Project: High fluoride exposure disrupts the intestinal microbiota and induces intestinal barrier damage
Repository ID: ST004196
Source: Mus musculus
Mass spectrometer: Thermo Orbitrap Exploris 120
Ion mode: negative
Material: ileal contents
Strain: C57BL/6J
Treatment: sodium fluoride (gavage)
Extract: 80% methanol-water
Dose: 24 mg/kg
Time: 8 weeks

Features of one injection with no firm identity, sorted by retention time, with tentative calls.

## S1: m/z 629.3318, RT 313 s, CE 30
strong (>30%): 453.2999 [C29H41O4-] 113.0242 [C5H5O3-] 175.0243 [C6H7O6-] 629.3291 [C35H49O10- precursor]
medium (5-30%): 133.0140 [C4H5O5-] 171.0061 85.0293 [C4H5O2-] 72.9930 [C2HO3-] 152.9956 131.0350 [C5H7O4-] 537.2829 71.0138 [C3H3O2-]
weak (<5%): 454.3061 95.0136 [C5H3O2-] 89.0240 [C3H5O3-] 115.0035 157.0138 78.9589 409.3092 103.0035 180.8906 116.9284
Best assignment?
Tentative composition C35H49O10-. Estimated probability 0.66.

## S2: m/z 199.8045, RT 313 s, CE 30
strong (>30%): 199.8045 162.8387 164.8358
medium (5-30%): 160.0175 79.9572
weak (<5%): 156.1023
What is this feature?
Likely inorganic or metal-containing ion. Estimated probability 0.80.

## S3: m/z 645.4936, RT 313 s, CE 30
strong (>30%): 645.4926 [C36H69O9- precursor]
medium (5-30%): 627.4825 [C36H67O8- (H2O lost)]
weak (<5%): 469.3241 113.0242 [C5H5O3-] 364.1701 175.0242 [C6H7O6-] 425.3052 171.0062
Best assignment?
C36H69O9-; most likely C36H70O9 as [M-H]-. No structure assigned. This scan alone may not settle the call. Estimated probability 0.72.
Ranked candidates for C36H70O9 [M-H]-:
  O=C(O)CCCCCCCC(O)C(O)CCCCCCCCOC(=O)CCCCCCCC(O)C(O)CCCCCCCCO: 0.17
  O=C(O)CCCCCCCC(OC(CCCCCCCC(=O)O)C(O)CCCCCCCCO)C(O)CCCCCCCCO (in silico): 0.03
  not listed: 0.80

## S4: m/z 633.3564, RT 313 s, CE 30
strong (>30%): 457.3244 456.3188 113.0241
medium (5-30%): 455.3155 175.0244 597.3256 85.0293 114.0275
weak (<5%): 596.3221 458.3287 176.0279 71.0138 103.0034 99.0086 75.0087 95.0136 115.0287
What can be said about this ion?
Tentative composition C35H51O10-. What was isolated is the M+2 isotope of that ion.

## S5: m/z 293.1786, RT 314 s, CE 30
strong (>30%): 293.1778 [C14H29O4S- precursor]
medium (5-30%): 96.9600 [HO4S-]
weak (<5%): 236.1049 221.1540 [C14H21O2- (H8O2S lost)] 220.1460 275.2010 265.2173
Identity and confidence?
[M-H]- of C14H30O4S; a weak lead is Myristyl sulfate, CCCCCCCCCCCCCCOS(=O)(=O)O or something close to it. Estimated probability 0.56.
Ranked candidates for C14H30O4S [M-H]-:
  Myristyl sulfate, CCCCCCCCCCCCCCOS(=O)(=O)O: 0.56
  sodium-tetradecyl-sulfate, CCCCC(CC)CCC(CC(C)C)OS(=O)(=O)O: 0.06
  not listed: 0.38

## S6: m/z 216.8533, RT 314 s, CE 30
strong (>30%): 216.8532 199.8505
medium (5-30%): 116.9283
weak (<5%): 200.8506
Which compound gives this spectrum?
Likely inorganic or metal-containing ion. Estimated probability 0.80.

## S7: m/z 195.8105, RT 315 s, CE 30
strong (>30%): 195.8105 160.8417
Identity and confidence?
Likely inorganic or metal-containing ion. This scan alone may not settle the call. Estimated probability 0.68.

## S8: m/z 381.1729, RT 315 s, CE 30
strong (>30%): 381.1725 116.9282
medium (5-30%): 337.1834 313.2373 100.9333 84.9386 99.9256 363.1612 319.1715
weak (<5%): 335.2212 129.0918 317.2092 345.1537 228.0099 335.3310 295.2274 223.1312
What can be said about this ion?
Likely chromium adduct ion: CrC18H33O5-. Estimated probability 0.50.

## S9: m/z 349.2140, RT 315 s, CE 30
strong (>30%): 313.2376 [C18H33O4- (HCl lost)]
medium (5-30%): 269.0450 183.1387 [C11H19O2-] 305.1762
weak (<5%): 311.2208 313.2852 193.0502 129.0930 295.2274 79.9569
Best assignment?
C18H34ClO4-; most likely C18H34O4 as [M+Cl]-. No structure assigned. Estimated probability 0.77.
Ranked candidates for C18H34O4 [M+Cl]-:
  9-hydroxy-9-(5-pentyloxolan-2-yl)nonanoic acid, CCCCCC1CCC(C(O)CCCCCCCC(=O)O)O1: 0.10
  not listed: 0.90

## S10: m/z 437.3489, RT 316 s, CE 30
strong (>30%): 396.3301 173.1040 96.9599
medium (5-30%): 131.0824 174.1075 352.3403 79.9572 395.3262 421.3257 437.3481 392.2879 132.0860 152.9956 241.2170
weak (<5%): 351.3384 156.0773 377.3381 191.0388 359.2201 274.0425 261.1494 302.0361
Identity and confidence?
Ion formula C24H45N4O3-; adduct and structure open. Some main peaks are unassigned, so the spectrum may be mixed.

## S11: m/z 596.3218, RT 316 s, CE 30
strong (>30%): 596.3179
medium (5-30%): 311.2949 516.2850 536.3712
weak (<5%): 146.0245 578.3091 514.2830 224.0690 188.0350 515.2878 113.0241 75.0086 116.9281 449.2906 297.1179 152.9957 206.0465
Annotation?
Low-mass fragments fit 113.0241 C5H5O3-, 75.0086 C2H3O3-. No confident formula. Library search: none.

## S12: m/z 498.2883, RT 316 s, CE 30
strong (>30%): 498.2886 [C26H44NO6S- precursor]
weak (<5%): 203.0822 369.2471 [C21H37O3S-] 368.2433 [C20H34NO5-] 74.0244 [C2H4NO2-] 79.9576 204.0841 [C12H14NS-] 96.9596 [HO4S-] 116.9281
Annotation?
Tentative composition C26H44NO6S-. This scan alone may not settle the call. Estimated probability 0.72.

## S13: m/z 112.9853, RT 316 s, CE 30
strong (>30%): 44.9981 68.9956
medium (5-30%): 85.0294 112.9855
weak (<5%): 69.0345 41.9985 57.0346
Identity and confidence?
Ion formula C2F3O2-; adduct and structure open. Some main peaks are unassigned, so the spectrum may be mixed.

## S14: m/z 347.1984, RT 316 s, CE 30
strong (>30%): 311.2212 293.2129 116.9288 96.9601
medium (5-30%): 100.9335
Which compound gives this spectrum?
Ion formula C18H32ClO4-; adduct and structure open. This scan alone may not settle the call.

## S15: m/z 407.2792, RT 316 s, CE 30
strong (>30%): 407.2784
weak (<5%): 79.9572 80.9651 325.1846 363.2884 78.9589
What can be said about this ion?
Tentative composition C24H39O5-. This scan alone may not settle the call.

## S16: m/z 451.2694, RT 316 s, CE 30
strong (>30%): 405.2632 [C24H37O5- (CH2O2 lost)]
medium (5-30%): 433.2624 116.9279 387.2531 [C24H35O4- (CH2O2 + H2O lost)] 78.9590
weak (<5%): 406.2652 423.2751 407.3129 152.9957 393.1937
Best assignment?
Tentative composition C25H39O7-. The call may need more than this one scan. Estimated probability 0.84.

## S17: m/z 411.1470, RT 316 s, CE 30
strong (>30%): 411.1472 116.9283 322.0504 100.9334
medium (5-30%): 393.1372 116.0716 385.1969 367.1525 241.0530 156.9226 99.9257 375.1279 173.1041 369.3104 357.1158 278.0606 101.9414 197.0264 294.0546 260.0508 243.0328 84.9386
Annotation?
Likely iron adduct ion: FeC16H34NO5Cl-. Estimated probability 0.64.

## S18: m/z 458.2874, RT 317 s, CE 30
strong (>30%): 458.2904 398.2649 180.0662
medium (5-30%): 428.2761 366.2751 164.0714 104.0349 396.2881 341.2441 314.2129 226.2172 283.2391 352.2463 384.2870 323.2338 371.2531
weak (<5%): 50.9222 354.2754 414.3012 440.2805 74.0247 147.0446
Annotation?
Neutral losses: CH2O to 428.2761, C2H2O3 to 384.2870. Low-mass fragments fit 104.0349 C3H6NO3-, 74.0247 C2H4NO2-. No confident formula. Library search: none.

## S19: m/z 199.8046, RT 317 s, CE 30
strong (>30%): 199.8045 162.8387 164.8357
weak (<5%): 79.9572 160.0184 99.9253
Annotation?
Likely inorganic or metal-containing ion. This scan alone may not settle the call. Estimated probability 0.78.

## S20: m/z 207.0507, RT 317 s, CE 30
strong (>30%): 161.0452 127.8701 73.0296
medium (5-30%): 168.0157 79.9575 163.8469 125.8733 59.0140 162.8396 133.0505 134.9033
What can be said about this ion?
Ion formula C7H11O7-; adduct and structure open. Some main peaks are unassigned, so the spectrum may be mixed.

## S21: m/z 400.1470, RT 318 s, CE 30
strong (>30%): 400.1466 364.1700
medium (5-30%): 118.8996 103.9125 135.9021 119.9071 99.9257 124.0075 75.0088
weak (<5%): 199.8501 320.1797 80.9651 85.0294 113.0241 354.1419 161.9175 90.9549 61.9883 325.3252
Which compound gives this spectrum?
Neutral losses: HCl to 364.1700. Low-mass fragments fit 85.0294 C4H5O2-, 75.0088 C2H3O3-. No confident formula. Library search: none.

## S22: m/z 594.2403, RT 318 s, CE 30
strong (>30%): 514.2831 [C26H44NO7S- (SO3 lost)]
medium (5-30%): 515.2861
What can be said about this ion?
C26H44NO10S2-; most likely C26H45NO10S2 as [M-H]-. No structure assigned. Estimated probability 0.89.
Ranked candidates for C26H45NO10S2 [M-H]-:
  CC(CCC(=O)NCCS(=O)(=O)O)C1CCC2C3C(OS(=O)(=O)O)CC4CC(O)CCC4(C)C3CC(O)C12C: 0.12
  CC(CCC(=O)NCCS(=O)(=O)O)C1CCC2C3C(OS(=O)(=O)O)C(O)C4CC(O)CCC4(C)C3CCC12C: 0.10
  3-Sulfocholyltaurine, CC(CCC(=O)NCCS(=O)(=O)O)C1CCC2C3C(O)CC4CC(OS(=O)(=O)O)CCC4(C)C3CC(O)C12C: 0.10
  not listed: 0.68
